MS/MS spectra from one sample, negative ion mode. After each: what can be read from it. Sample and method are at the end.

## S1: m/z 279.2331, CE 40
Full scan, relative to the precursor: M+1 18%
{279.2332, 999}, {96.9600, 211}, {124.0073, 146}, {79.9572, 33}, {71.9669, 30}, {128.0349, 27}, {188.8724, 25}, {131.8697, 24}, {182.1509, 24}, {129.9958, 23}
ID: Ion formula probably C18H31O2-. Elutes at 329 s.

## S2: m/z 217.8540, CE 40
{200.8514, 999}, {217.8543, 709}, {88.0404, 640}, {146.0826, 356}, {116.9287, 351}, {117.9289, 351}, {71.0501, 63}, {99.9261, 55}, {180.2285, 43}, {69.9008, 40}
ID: No confident match or formula. Elutes at 346 s.

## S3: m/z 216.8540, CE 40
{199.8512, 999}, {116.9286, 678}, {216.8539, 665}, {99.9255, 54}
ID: Likely inorganic or metal-containing ion. Confidence 0.80. Elutes at 338 s.

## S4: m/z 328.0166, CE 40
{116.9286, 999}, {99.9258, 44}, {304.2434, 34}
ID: Likely inorganic or metal-containing ion. Confidence 0.65. Elutes at 330 s.

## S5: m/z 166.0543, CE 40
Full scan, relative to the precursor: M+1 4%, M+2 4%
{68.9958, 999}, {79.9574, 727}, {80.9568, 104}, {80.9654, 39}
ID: Ion formula probably C5H12NO3S-. A better scan would help confirm this. Much of the strong signal is not assigned to this ion. Elutes at 332 s.

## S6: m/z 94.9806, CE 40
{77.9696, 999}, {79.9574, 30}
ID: Likely inorganic or metal-containing ion. Confidence 0.65. Elutes at 351 s.

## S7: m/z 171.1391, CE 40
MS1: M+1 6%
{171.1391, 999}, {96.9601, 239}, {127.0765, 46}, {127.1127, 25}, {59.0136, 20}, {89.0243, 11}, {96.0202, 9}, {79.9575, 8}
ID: Ion C10H19O2-, likely [M-H]- of C10H20O2; structure open. Elutes at 331 s.

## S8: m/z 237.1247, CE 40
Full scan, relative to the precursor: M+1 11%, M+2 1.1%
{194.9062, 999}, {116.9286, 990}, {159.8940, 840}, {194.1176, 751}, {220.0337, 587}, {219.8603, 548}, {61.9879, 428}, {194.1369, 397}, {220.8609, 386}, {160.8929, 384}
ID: Composition C12H17N2O3-; not identified further. Much of the strong signal is not assigned to this ion. Elutes at 333 s.

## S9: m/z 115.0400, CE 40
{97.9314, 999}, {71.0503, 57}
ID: Composition C5H7O3-; not identified further. A better scan would help confirm this. The spectrum may be mixed. Elutes at 343 s.

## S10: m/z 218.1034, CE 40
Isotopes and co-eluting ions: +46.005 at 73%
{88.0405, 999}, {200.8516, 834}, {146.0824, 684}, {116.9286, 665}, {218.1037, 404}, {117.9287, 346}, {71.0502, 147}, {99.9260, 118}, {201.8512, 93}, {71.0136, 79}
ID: Ion C9H16NO5-, likely [M-H]- of C9H17NO5; structure open. Elutes at 349 s.

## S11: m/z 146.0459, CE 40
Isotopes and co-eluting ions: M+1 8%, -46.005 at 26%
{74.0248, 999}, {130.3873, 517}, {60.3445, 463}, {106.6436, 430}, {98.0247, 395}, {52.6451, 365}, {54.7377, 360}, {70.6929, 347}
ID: Composition C5H8NO4-; not identified further. A better scan would help confirm this. Elutes at 353 s.

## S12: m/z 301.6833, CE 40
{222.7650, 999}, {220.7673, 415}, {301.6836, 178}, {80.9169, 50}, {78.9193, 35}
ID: Likely inorganic or metal-containing ion. Confidence 0.80. Elutes at 351 s.

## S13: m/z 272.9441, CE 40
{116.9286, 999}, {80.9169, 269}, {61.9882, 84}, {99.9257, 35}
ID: Likely inorganic or metal-containing ion. Confidence 0.80. The spectrum may be mixed. Elutes at 344 s.

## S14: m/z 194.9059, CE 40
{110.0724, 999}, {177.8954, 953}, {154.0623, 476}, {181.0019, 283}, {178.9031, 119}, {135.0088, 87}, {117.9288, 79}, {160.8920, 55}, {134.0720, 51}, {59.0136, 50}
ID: Not annotated. Elutes at 337 s.

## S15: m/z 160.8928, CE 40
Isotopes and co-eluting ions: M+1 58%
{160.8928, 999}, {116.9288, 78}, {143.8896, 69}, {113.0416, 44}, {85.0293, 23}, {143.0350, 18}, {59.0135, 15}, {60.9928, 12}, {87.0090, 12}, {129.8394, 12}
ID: Unassigned. Elutes at 332 s.

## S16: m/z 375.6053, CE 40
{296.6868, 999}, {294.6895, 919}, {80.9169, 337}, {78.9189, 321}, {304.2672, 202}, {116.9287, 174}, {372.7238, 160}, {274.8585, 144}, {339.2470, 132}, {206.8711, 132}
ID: Likely inorganic or metal-containing ion. Confidence 0.80. Elutes at 352 s.

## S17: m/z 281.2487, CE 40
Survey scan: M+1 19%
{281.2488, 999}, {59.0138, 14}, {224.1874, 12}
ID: Ion formula probably C18H33O2-. A better scan would help confirm this. Confidence 0.82. Elutes at 334 s.
Peak formulas, by exact mass: 281.2488 precursor; 59.0138 C2H3O2-

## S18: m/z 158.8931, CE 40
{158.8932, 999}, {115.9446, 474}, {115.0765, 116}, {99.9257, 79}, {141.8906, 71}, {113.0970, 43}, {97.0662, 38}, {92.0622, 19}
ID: Likely inorganic or metal-containing ion. Confidence 0.80. The spectrum may be mixed. Elutes at 337 s.

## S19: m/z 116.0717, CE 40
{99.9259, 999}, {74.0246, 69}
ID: Composition C5H10NO2-; not identified further. A better scan would help confirm this. Much of the strong signal is not assigned to this ion. The spectrum may be mixed. Elutes at 340 s.

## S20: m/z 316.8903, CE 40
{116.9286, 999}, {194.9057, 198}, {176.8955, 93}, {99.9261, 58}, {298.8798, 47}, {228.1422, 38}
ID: Likely inorganic or metal-containing ion. Confidence 0.80. Elutes at 342 s.

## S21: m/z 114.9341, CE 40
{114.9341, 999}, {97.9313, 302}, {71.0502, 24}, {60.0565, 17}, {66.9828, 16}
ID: Likely inorganic or metal-containing ion. Confidence 0.65. The spectrum may be mixed. Elutes at 349 s.

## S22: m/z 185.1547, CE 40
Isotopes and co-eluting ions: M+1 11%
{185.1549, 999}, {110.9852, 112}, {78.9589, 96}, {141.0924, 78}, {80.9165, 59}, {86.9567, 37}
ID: Ion C11H21O2-, likely [M-H]- of C11H22O2; structure open. Elutes at 347 s.

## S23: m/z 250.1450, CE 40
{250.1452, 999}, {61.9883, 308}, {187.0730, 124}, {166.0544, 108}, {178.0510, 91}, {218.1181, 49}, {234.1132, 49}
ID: Ion formula probably C14H20NO3-. Confidence 0.83. The spectrum may be mixed. Elutes at 330 s.
Peak formulas, by exact mass: 250.1452 precursor; 234.1132 C13H16NO3- (CH4 lost); 218.1181 C13H16NO2- (CH4O lost); 178.0510 C9H8NO3- (C5H12 lost)

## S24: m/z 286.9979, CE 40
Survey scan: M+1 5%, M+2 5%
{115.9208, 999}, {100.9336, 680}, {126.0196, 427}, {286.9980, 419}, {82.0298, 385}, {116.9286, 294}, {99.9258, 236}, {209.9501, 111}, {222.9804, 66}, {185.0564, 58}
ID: Unassigned. Elutes at 333 s.

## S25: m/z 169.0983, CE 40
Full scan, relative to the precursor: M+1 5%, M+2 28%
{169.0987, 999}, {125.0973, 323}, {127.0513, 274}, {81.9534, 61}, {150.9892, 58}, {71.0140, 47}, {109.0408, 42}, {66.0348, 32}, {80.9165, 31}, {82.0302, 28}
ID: Composition C8H13N2O2-; not identified further. Elutes at 352 s.

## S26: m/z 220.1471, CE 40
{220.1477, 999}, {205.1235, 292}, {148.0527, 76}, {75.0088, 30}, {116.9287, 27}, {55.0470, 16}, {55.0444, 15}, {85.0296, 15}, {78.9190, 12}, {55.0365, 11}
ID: No annotation. The spectrum may be mixed. Elutes at 354 s.

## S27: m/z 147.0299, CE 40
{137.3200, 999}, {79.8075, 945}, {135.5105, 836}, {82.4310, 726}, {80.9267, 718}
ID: Composition C5H7O5-; not identified further. This ion alone may not settle the call. Much of the strong signal is not assigned to this ion. The spectrum may be mixed. Elutes at 347 s.

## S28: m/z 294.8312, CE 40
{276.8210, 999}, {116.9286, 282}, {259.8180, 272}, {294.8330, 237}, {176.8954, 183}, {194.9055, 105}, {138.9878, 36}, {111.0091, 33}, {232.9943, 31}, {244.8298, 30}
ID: Likely inorganic or metal-containing ion. Confidence 0.80. Elutes at 339 s.

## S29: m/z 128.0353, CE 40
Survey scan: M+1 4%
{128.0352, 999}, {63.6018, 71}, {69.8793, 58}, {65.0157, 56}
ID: Composition C5H6NO3-; not identified further. This ion alone may not settle the call. Elutes at 330 s.

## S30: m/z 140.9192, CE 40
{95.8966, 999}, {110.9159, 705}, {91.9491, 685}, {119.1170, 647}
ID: Likely inorganic or metal-containing ion. Confidence 0.65. The spectrum may be mixed. Elutes at 339 s.

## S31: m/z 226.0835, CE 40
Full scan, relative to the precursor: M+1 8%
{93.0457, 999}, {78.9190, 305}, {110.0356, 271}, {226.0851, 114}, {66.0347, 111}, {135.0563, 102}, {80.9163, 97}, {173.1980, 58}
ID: [M-H]- of C9H13N3O4; best candidate, uncertain: Deoxycytidine, N=c1ccn(C2CC(O)C(CO)O2)c(O)n1. Confidence 0.68. Elutes at 348 s.
Possible structures for C9H13N3O4 [M-H]- (probability): 68% Deoxycytidine, N=c1ccn(C2CC(O)C(CO)O2)c(O)n1; 4% O=c1nccc(NC2CC(O)C(CO)O2)[nH]1; 28% something else
Peak formulas, by exact mass: 226.0851 precursor; 135.0563 C7H7N2O- (C2H5NO3 lost); 110.0356 C4H4N3O-; 93.0457 C5H5N2-; 66.0347 C4H4N-

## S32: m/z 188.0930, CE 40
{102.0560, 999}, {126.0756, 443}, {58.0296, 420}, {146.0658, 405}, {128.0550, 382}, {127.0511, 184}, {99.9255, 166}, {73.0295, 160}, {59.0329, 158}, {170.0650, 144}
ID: Ion formula probably C8H14NO4-. The spectrum may be mixed. Elutes at 349 s.

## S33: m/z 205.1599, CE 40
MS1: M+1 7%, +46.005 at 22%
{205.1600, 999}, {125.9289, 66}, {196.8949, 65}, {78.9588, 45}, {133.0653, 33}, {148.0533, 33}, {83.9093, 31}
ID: Ion C14H21O-, likely [M-H]- of C14H22O; structure open. Elutes at 341 s.

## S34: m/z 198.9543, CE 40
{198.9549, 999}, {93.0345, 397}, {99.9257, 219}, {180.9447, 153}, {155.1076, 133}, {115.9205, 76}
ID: Mass differences fit H2O to 180.9447. The spectrum may be mixed. Elutes at 339 s.

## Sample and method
Instrument: Thermo Q Exactive HF-X Orbitrap
Study design: Mice were infected intraperitoneally with Escherichia coli and serum was collected 48 hours later to study changes in microbial metabolites. Infected mice are compared with uninfected controls by non-targeted metabolomics.
Run details: method: negative ion data-dependent MS/MS; run type: pooled QC; material: Blood (serum); chromatography: HILIC; SeQuant ZIC- pHILIC (150 x 2.1mm,5um)
Dataset: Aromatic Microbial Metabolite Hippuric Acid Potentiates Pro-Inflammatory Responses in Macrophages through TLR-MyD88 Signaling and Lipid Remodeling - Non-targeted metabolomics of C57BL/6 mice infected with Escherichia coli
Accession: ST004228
